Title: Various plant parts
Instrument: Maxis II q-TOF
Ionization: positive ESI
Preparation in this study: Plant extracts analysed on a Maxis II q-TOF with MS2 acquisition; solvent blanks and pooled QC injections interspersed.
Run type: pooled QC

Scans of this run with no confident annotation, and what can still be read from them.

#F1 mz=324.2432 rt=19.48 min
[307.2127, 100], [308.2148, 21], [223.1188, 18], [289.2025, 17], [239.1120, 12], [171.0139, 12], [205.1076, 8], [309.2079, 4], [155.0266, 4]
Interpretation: Ranked ion formulas (unconfirmed): C21H30N3+ (32% of fragment height). The first would be C21H29N3 as [M+H]+. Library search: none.

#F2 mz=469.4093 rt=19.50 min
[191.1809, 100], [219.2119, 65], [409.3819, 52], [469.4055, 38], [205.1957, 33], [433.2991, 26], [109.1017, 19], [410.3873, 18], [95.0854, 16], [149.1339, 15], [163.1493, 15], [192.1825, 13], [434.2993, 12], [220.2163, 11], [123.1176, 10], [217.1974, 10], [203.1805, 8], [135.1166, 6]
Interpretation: Ion formula probably C32H53O2+. A better scan would help confirm this.
Peak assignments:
- 469.4055 C32H53O2+ (precursor)
- 409.3819 C30H49+ (loss of C2H4O2)
- 219.2119 C16H27+
- 205.1957 C15H25+
- 203.1805 C15H23+
- 191.1809 C14H23+
- 163.1493 C12H19+
- 149.1339 C11H17+
- 135.1166 C10H15+
- 123.1176 C9H15+
- 109.1017 C8H13+
- 95.0854 C7H11+

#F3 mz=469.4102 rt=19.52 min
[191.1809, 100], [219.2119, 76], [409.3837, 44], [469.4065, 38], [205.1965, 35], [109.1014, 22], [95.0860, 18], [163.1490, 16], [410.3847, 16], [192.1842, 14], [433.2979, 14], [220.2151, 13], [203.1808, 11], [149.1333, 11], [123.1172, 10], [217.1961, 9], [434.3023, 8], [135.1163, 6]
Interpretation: Low-mass fragments fit 163.1490 C12H19+, 149.1333 C11H17+, 123.1172 C9H15+, 95.0860 C7H11+. No formula scored well. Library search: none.

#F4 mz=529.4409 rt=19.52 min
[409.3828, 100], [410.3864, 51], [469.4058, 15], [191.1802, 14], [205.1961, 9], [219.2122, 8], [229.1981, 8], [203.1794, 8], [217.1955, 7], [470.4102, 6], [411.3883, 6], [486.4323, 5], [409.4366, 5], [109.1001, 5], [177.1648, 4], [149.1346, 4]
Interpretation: Ranked ion formulas (unconfirmed): C30H61N2O3S+ (94% of fragment height). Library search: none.

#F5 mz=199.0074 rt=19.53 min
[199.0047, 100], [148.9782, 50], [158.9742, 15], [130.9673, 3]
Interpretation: Likely inorganic or metal-containing ion.

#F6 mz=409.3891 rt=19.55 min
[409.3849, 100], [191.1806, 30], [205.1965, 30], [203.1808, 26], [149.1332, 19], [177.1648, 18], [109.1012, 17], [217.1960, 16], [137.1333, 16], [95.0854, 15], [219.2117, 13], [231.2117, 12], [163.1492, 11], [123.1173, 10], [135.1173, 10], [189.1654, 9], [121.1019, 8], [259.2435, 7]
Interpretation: Possibly a dimer of the ion at 205.1965. Low-mass fragments fit 163.1492 C12H19+, 149.1332 C11H17+, 137.1333 C10H17+, 135.1173 C10H15+, 123.1173 C9H15+, 121.1019 C9H13+. No formula scored well. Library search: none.

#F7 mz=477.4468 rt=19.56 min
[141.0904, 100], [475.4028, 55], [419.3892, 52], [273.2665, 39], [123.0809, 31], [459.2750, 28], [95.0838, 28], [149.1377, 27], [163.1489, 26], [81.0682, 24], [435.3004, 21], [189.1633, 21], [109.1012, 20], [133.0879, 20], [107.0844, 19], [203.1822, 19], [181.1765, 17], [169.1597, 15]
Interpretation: Ion formula probably C30H57N2O2+. Another ion of the same compound would help confirm this.
Peak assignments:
- 419.3892 C28H51O2+ (loss of C2H6N2)
- 189.1633 C14H21+
- 169.1597 C11H21O+
- 163.1489 C12H19+
- 141.0904 C8H13O2+
- 123.0809 C8H11O+
- 109.1012 C8H13+
- 107.0844 C8H11+
- 95.0838 C7H11+
- 81.0682 C6H9+

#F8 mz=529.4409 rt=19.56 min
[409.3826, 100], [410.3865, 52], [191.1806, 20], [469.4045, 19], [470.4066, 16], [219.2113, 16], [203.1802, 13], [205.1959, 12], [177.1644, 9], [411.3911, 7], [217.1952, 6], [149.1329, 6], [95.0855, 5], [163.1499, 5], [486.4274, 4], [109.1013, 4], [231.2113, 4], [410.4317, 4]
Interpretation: Low-mass fragments fit 149.1329 C11H17+. Ranked ion formulas (unconfirmed): C33H57N2O3+ (97% of fragment height). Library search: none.

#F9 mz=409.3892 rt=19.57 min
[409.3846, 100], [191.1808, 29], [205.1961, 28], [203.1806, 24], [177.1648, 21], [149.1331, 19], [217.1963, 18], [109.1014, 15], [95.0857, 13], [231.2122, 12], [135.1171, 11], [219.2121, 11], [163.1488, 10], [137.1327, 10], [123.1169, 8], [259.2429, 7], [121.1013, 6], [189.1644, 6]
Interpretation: Possibly a dimer of the ion at 205.1961. Low-mass fragments fit 163.1488 C12H19+, 149.1331 C11H17+, 137.1327 C10H17+, 135.1171 C10H15+. No formula scored well. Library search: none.

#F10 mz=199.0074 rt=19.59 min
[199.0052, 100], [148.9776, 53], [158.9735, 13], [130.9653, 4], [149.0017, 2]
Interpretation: Likely inorganic or metal-containing ion.

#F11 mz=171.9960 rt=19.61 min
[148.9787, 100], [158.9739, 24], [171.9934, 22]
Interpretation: Likely inorganic or metal-containing ion.

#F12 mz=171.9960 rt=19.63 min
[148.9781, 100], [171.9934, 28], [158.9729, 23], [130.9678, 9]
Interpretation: Likely inorganic or metal-containing ion.

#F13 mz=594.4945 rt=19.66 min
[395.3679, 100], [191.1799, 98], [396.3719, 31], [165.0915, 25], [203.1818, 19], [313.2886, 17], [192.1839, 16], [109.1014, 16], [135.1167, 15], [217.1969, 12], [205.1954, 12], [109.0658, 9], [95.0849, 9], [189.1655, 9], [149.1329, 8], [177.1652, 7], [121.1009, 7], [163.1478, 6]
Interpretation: Ion formula probably C39H64NO3+.
Peak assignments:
- 395.3679 C29H47+
- 313.2886 C23H37+
- 217.1969 C16H25+
- 205.1954 C15H25+
- 191.1799 C14H23+
- 189.1655 C14H21+
- 177.1652 C13H21+
- 165.0915 C10H13O2+
- 163.1478 C12H19+
- 149.1329 C11H17+
- 135.1167 C10H15+
- 121.1009 C9H13+
- 109.1014 C8H13+
- 109.0658 C7H9O+
- 95.0849 C7H11+

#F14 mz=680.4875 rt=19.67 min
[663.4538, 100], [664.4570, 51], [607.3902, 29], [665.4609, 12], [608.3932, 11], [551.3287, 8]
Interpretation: Tentatively Tris(2,4-di-tert-butylphenyl)phosphate, CC(C)(C)c1ccc(OP(=O)(Oc2ccc(C(C)(C)C)cc2C(C)(C)C)Oc2ccc(C(C)(C)C)cc2C(C)(C)C)c(C(C)(C)C)c1 (C42H63O4P, [M+NH4]+).
Peak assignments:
- 663.4538 C42H64O4P+ (loss of NH3)
- 607.3902 C38H56O4P+ (loss of C4H11N)
- 551.3287 C34H48O4P+
Ranked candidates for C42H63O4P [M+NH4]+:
- Tris(2,4-di-tert-butylphenyl)phosphate, CC(C)(C)c1ccc(OP(=O)(Oc2ccc(C(C)(C)C)cc2C(C)(C)C)Oc2ccc(C(C)(C)C)cc2C(C)(C)C)c(C(C)(C)C)c1 (0.67)
- other (0.33)

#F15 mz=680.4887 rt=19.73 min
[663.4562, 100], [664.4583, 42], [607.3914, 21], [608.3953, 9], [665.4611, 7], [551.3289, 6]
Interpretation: Tentatively Tris(2,4-di-tert-butylphenyl)phosphate, CC(C)(C)c1ccc(OP(=O)(Oc2ccc(C(C)(C)C)cc2C(C)(C)C)Oc2ccc(C(C)(C)C)cc2C(C)(C)C)c(C(C)(C)C)c1 (C42H63O4P, [M+NH4]+).
Peak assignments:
- 663.4562 C42H64O4P+ (loss of NH3)
- 607.3914 C38H56O4P+ (loss of C4H11N)
- 551.3289 C34H48O4P+
Ranked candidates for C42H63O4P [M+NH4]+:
- Tris(2,4-di-tert-butylphenyl)phosphate, CC(C)(C)c1ccc(OP(=O)(Oc2ccc(C(C)(C)C)cc2C(C)(C)C)Oc2ccc(C(C)(C)C)cc2C(C)(C)C)c(C(C)(C)C)c1 (0.67)
- other (0.33)

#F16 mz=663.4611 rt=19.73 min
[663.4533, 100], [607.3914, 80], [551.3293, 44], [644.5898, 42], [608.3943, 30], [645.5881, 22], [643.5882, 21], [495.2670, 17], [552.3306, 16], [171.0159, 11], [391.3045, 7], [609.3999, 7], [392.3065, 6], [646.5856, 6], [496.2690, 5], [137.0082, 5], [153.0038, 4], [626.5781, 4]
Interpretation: Ion formula probably C42H64O4P+. A better scan would help confirm this.
Peak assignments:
- 663.4533 C42H64O4P+ (precursor)
- 607.3914 C38H56O4P+ (loss of C4H8)
- 551.3293 C34H48O4P+
- 495.2670 C30H40O4P+
Ranked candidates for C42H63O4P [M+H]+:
- Tris(2,4-di-tert-butylphenyl)phosphate, CC(C)(C)c1ccc(OP(=O)(Oc2ccc(C(C)(C)C)cc2C(C)(C)C)Oc2ccc(C(C)(C)C)cc2C(C)(C)C)c(C(C)(C)C)c1 (0.27)
- other (0.73)

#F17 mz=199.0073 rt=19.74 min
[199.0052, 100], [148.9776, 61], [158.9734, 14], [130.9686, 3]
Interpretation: Likely inorganic or metal-containing ion.

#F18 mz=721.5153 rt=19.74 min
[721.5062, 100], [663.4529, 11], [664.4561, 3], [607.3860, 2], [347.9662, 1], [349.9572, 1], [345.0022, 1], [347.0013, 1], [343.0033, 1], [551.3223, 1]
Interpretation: Ion formula probably C44H74KO5+. Another ion of the same compound would help confirm this.

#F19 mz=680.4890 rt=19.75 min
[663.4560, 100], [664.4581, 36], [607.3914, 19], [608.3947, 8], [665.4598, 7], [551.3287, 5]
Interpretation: Tentatively Tris(2,4-di-tert-butylphenyl)phosphate, CC(C)(C)c1ccc(OP(=O)(Oc2ccc(C(C)(C)C)cc2C(C)(C)C)Oc2ccc(C(C)(C)C)cc2C(C)(C)C)c(C(C)(C)C)c1 (C42H63O4P, [M+NH4]+).
Peak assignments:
- 663.4560 C42H64O4P+ (loss of NH3)
- 607.3914 C38H56O4P+ (loss of C4H11N)
- 551.3287 C34H48O4P+
Ranked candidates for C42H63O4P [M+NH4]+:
- Tris(2,4-di-tert-butylphenyl)phosphate, CC(C)(C)c1ccc(OP(=O)(Oc2ccc(C(C)(C)C)cc2C(C)(C)C)Oc2ccc(C(C)(C)C)cc2C(C)(C)C)c(C(C)(C)C)c1 (0.67)
- other (0.33)

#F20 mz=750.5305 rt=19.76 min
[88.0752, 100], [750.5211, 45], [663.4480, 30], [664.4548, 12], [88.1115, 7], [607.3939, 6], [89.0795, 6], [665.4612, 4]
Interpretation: Low-mass fragments fit 88.1115 C5H14N+, 88.0752 C4H10NO+. Ranked ion formulas (unconfirmed): C46H72NO7+ (89% of fragment height). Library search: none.

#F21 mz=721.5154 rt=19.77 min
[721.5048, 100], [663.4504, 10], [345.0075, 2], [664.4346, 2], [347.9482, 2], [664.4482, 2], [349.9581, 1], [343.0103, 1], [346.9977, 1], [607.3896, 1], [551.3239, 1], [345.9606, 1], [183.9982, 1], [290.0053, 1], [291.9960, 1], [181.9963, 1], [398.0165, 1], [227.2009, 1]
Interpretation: Ion formula probably C44H74KO5+. Another ion of the same compound would help confirm this.

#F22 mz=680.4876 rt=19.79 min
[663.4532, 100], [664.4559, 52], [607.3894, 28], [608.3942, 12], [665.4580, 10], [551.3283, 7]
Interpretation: Tentatively Tris(2,4-di-tert-butylphenyl)phosphate, CC(C)(C)c1ccc(OP(=O)(Oc2ccc(C(C)(C)C)cc2C(C)(C)C)Oc2ccc(C(C)(C)C)cc2C(C)(C)C)c(C(C)(C)C)c1 (C42H63O4P, [M+NH4]+).
Peak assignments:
- 663.4532 C42H64O4P+ (loss of NH3)
- 607.3894 C38H56O4P+ (loss of C4H11N)
- 551.3283 C34H48O4P+
Ranked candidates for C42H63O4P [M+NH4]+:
- Tris(2,4-di-tert-butylphenyl)phosphate, CC(C)(C)c1ccc(OP(=O)(Oc2ccc(C(C)(C)C)cc2C(C)(C)C)Oc2ccc(C(C)(C)C)cc2C(C)(C)C)c(C(C)(C)C)c1 (0.67)
- other (0.33)

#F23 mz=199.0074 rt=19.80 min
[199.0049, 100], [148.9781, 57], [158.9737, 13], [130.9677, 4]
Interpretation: Likely inorganic or metal-containing ion.

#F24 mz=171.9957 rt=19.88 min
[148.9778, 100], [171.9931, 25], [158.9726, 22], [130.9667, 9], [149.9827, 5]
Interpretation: Likely inorganic or metal-containing ion.

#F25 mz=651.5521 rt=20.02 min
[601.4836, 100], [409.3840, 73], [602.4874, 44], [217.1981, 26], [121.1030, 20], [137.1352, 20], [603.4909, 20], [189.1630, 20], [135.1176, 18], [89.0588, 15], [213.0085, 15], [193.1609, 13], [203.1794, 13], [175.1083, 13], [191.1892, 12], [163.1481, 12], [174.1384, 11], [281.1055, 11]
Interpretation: Low-mass fragments fit 135.1176 C10H15+, 89.0588 C4H9O2+. Commonly read as 89.0588 (polyethylene glycol unit), though other structures fit. No formula scored well. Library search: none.
